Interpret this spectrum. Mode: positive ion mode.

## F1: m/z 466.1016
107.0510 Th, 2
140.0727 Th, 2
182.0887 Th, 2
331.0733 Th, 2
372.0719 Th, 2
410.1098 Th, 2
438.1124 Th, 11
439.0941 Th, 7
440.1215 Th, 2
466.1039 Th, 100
Precursor loses HCN to 439.0941. Retention 290 s.

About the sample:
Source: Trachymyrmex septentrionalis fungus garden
Mass spectrometer: maXis
Material: fungus garden
Method: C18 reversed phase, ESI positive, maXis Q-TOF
Extract: dichloromethane:methanol 2:1
Title: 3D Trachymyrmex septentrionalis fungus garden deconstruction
